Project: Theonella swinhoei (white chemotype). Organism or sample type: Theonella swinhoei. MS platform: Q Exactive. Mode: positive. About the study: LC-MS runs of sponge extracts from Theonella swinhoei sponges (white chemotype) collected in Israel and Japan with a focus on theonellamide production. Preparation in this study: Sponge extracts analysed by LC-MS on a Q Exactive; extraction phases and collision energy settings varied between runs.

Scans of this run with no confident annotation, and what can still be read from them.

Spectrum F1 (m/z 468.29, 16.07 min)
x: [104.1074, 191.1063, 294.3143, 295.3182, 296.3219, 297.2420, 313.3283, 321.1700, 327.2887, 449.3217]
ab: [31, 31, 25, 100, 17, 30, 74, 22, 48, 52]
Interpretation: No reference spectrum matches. No formula scored well. By mass alone: 104.1074 C5H14NO+. Commonly read as 104.1074 (choline), though other structures fit.

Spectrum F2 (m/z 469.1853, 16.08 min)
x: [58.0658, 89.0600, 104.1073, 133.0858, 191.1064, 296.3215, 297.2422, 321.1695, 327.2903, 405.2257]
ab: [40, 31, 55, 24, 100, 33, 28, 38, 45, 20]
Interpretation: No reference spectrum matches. No formula scored well. By mass alone: 104.1073 C5H14NO+, 89.0600 C4H9O2+, 58.0658 C3H8N+. Commonly read as 104.1073 (choline), 89.0600 (polyethylene glycol unit), though other structures fit.

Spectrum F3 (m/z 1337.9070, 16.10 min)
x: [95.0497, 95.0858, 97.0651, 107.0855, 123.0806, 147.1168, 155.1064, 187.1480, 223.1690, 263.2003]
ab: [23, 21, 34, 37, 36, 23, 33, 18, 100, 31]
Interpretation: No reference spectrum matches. No formula scored well. By mass alone: 147.1168 C11H15+, 123.0806 C8H11O+, 107.0855 C8H11+, 97.0651 C6H9O+, 95.0858 C7H11+, 95.0497 C6H7O+.

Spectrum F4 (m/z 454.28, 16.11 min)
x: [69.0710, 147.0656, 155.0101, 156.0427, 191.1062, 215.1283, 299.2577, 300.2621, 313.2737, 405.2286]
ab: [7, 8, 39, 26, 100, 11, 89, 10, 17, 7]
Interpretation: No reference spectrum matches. No formula scored well.

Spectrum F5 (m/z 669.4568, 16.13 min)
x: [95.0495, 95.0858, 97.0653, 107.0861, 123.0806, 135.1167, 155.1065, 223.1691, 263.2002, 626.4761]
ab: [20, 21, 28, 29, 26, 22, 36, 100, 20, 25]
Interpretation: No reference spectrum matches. No formula scored well. By mass alone: 135.1167 C10H15+, 123.0806 C8H11O+, 107.0861 C8H11+, 97.0653 C6H9O+, 95.0858 C7H11+, 95.0495 C6H7O+.

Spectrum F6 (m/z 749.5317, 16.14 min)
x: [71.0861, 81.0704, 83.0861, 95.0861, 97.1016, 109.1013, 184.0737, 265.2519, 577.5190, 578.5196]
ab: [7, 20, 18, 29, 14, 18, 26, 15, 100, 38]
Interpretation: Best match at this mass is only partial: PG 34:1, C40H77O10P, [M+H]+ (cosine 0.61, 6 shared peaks). No formula scored well. By mass alone: 109.1013 C8H13+, 97.1016 C7H13+, 95.0861 C7H11+, 83.0861 C6H11+, 81.0704 C6H9+, 71.0861 C5H11+.

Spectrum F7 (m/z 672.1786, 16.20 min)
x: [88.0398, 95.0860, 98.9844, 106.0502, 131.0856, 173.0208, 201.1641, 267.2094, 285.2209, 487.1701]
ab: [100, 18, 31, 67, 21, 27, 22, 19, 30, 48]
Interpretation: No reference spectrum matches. No formula scored well. By mass alone: 131.0856 C10H11+, 106.0502 C3H8NO3+, 95.0860 C7H11+, 88.0398 C3H6NO2+.

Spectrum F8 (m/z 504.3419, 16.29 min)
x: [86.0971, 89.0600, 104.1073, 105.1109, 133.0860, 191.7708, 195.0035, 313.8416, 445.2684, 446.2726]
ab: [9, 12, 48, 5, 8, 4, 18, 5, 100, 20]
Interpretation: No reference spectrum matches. No formula scored well. By mass alone: 104.1073 C5H14NO+, 89.0600 C4H9O2+, 86.0971 C5H12N+. Commonly read as 104.1073 (choline), though other structures fit.
